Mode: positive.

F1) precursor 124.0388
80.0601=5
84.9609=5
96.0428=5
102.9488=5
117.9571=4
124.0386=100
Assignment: Ion formula probably C6H6NO2+. tR 183 s.

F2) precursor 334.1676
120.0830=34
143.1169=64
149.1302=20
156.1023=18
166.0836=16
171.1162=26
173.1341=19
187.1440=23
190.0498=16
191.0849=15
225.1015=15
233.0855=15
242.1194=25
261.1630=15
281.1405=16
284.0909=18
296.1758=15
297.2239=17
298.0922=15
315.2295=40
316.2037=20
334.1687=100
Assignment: Ion formula C15H28NO5S+; adduct and structure open. A better scan would help confirm this. tR 181 s.

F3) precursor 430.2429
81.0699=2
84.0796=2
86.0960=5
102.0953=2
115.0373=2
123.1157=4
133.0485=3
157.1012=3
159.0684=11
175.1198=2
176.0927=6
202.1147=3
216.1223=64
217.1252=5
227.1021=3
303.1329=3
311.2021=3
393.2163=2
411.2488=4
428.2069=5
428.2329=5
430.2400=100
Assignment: Likely COC(=O)CCC(=O)OCCN1C(C)(C)CC(OC(=O)CCC(=O)OC)CC1(C)C (C21H35NO8, [M+H]+). A better scan would help confirm this. tR 186 s.
Peak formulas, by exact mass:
86.0960 C5H12N+
123.1157 C9H15+
133.0485 C5H9O4+
157.1012 C12H13+
159.0684 C10H9NO+•
216.1223 C10H18NO4+
430.2400 C21H36NO8+ precursor
Structure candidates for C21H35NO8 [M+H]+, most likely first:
COC(=O)CCC(=O)OCCN1C(C)(C)CC(OC(=O)CCC(=O)OC)CC1(C)C 0.73
none of these 0.27

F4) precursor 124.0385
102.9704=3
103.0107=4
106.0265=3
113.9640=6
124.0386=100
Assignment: Ion formula C6H6NO2+; adduct and structure open. A better scan would help confirm this. tR 182 s.

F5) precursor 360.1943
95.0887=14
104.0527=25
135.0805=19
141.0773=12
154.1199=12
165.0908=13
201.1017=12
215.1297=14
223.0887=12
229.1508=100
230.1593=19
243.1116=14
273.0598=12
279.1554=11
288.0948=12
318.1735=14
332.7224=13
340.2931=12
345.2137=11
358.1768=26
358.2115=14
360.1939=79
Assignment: Ion formula probably C16H30N3O4S+. A better scan would help confirm this. tR 185 s.

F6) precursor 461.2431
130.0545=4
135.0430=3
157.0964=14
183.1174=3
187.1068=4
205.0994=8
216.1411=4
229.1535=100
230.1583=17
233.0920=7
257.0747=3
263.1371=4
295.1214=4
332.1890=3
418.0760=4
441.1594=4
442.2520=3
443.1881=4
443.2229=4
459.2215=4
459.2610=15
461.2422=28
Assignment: Likely formula C20H36N4O6S ([M+H]+, ion C20H37N4O6S+). A better scan would help confirm this. tR 183 s.
Peak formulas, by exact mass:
157.0964 C7H13N2O2+
187.1068 C8H15N2O3+
205.0994 C8H17N2O2S+
216.1411 C11H22NOS+
229.1535 C11H21N2O3+
233.0920 C12H13N2O3+
461.2422 C20H37N4O6S+ precursor
Structure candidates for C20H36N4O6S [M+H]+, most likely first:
CCC(C)C(NC(=O)C1CCCN1C(=O)C(CCSC)NC(=O)C(N)C(C)O)C(=O)O (in silico) 0.11
CSCCC(NC(=O)C(N)C(C)O)C(=O)N1CCCC1C(=O)NC(CC(C)C)C(=O)O (in silico) 0.05
none of these 0.84

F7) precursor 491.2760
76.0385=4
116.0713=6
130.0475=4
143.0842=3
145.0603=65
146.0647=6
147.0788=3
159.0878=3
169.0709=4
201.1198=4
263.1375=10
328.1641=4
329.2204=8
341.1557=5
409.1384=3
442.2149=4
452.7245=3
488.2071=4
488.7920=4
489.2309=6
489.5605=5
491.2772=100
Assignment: Fragments with one fitting formula: 145.0603 C5H9N2O3+, 76.0385 C2H6NO2+. tR 180 s.

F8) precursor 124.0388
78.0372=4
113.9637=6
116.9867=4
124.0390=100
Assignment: Ion formula C6H6NO2+; adduct and structure open. tR 188 s.

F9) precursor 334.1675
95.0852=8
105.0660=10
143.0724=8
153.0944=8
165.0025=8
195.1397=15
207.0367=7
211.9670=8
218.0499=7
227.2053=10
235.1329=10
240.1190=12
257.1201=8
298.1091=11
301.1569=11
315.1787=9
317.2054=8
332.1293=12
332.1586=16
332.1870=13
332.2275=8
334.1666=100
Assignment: Ion formula C15H28NO5S+; adduct and structure open. A better scan would help confirm this. tR 189 s.

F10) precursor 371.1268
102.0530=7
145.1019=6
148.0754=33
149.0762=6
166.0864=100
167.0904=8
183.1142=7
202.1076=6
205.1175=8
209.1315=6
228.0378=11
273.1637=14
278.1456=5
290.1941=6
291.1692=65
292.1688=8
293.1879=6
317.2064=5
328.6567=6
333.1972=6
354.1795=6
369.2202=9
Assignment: Precursor loses SO3 to 291.1692. Fragments with one fitting formula: 166.0864 C9H12NO2+. tR 187 s.

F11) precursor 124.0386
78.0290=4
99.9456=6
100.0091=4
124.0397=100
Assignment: Ion formula probably C6H6NO2+. tR 187 s.

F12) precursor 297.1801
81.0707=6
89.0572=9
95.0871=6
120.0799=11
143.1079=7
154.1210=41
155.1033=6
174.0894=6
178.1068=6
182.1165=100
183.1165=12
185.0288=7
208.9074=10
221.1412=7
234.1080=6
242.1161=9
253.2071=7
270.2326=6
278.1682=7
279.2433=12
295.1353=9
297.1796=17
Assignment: Likely formula C15H24N2O4 ([M+H]+, ion C15H25N2O4+). tR 184 s.
Peak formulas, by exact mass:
120.0799 C8H10N+ (C7H15NO4 lost)
178.1068 C7H16NO4+ (C8H9N lost)
182.1165 C10H16NO2+ (C5H9NO2 lost)
183.1165 C14H15+ (CH10N2O4 lost)
297.1796 C15H25N2O4+ precursor

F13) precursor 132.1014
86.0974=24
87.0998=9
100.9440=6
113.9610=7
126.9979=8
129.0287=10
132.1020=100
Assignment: Ion formula C6H14NO2+; adduct and structure open. A better scan would help confirm this. tR 192 s.

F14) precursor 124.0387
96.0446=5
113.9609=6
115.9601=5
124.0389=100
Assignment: Ion formula probably C6H6NO2+. A better scan would help confirm this. tR 181 s.

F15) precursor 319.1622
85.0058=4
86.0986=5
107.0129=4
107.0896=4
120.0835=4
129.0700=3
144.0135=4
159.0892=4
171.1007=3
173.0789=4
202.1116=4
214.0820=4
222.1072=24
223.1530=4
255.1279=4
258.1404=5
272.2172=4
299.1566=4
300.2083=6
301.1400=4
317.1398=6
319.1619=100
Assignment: Ion formula probably C15H24N2NaO4+. A better scan would help confirm this. tR 184 s.

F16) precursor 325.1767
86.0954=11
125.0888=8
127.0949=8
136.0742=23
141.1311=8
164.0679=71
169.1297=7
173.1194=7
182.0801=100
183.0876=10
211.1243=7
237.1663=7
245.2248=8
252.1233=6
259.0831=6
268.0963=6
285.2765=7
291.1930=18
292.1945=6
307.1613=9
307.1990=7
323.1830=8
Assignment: Ion formula probably C16H25N2O5+. This ion alone may not settle the call. tR 189 s.
Peak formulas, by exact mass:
86.0954 C5H12N+
182.0801 C9H12NO3+ (C7H13NO2 lost)
183.0876 C9H13NO3+•
252.1233 C13H18NO4+ (C3H7NO lost)

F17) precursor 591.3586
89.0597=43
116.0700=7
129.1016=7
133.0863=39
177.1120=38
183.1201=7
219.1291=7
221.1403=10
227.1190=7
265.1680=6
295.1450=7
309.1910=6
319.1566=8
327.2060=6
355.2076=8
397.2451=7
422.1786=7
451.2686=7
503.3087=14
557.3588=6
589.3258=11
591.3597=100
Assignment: Fragments with one fitting formula: 133.0863 C6H13O3+, 116.0700 C5H10NO2+, 89.0597 C4H9O2+. tR 184 s.

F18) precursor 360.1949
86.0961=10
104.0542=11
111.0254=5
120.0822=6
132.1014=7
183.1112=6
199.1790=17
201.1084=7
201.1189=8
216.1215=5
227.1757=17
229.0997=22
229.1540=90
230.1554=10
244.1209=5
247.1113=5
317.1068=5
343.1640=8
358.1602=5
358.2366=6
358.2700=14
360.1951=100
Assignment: Likely formula C16H29N3O4S ([M+H]+, ion C16H30N3O4S+). tR 183 s.
Peak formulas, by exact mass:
86.0961 C5H12N+
111.0254 C6H7S+
132.1014 C6H14NO2+
199.1790 C11H23N2O+ (C5H7NO3S lost)
216.1215 C10H18NO4+ (C6H12N2S lost)
227.1757 C12H23N2O2+ (C4H7NO2S lost)
229.0997 C10H17N2O2S+ (C6H13NO2 lost)
229.1540 C11H21N2O3+ (C5H9NOS lost)
247.1113 C10H19N2O3S+ (C6H11NO lost)
360.1951 C16H30N3O4S+ precursor
Structure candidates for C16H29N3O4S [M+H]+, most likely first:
Met-Pro-Ile, CCC(C)C(NC(=O)C1CCCN1C(=O)C(N)CCSC)C(=O)O 0.38
Met-Pro-Leu, CSCCC(N)C(=O)N1CCCC1C(=O)NC(CC(C)C)C(=O)O 0.11
CSCCC(N)C(=O)N1CCC(C(=O)NC(C(=O)O)C(C)C)CC1 0.05
none of these 0.46

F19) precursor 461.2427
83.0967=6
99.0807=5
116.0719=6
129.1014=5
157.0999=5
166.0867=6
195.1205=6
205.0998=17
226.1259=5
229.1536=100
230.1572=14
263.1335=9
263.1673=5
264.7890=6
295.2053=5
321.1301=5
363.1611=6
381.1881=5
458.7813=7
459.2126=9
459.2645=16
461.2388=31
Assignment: Likely formula C20H36N4O6S ([M+H]+, ion C20H37N4O6S+). A better scan would help confirm this. tR 185 s.
Peak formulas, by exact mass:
99.0807 C6H11O+
129.1014 C6H13N2O+
157.0999 C12H13+
166.0867 C9H12NO2+
195.1205 C12H19S+
226.1259 C12H20NOS+
229.1536 C11H21N2O3+
263.1335 C9H19N4O5+ (C11H18OS lost)
263.1673 C13H27O3S+ (C7H10N4O3 lost)
295.2053 C13H31N2O3S+ (C7H6N2O3 lost)
461.2388 C20H37N4O6S+ precursor
Structure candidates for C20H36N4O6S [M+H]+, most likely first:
CCC(C)C(NC(=O)C1CCCN1C(=O)C(CCSC)NC(=O)C(N)C(C)O)C(=O)O (in silico) 0.11
CSCCC(NC(=O)C(N)C(C)O)C(=O)N1CCCC1C(=O)NC(CC(C)C)C(=O)O (in silico) 0.05
none of these 0.84

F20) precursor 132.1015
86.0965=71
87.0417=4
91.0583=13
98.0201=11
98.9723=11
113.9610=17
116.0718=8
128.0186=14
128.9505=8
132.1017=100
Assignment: Likely formula C6H13NO2 ([M+H]+, ion C6H14NO2+). tR 190 s.

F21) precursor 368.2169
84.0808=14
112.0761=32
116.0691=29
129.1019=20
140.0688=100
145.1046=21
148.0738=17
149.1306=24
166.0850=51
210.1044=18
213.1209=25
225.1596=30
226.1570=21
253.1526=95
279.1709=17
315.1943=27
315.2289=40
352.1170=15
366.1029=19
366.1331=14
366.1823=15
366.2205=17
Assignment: Ion formula probably C18H30N3O5+. tR 181 s.

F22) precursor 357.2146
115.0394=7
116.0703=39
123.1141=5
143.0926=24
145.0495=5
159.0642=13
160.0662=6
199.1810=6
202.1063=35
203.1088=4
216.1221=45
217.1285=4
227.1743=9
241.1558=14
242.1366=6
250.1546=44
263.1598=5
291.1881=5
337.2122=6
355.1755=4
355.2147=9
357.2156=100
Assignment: Fragments with one fitting formula: 116.0703 C5H10NO2+, 115.0394 C5H7O3+. tR 191 s.

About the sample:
Species: Mus musculus
MS platform: maXis
Time: 6 months
Health: obese only
Material: feces
Method: reverse phase C18, ESI positive, maXis Impact HD
Antibiotics: none
Treatment: high-fat diet
Genotype: wild type
Extract: ethanol-water (9:1)
Strain: C57Bl/6
Project: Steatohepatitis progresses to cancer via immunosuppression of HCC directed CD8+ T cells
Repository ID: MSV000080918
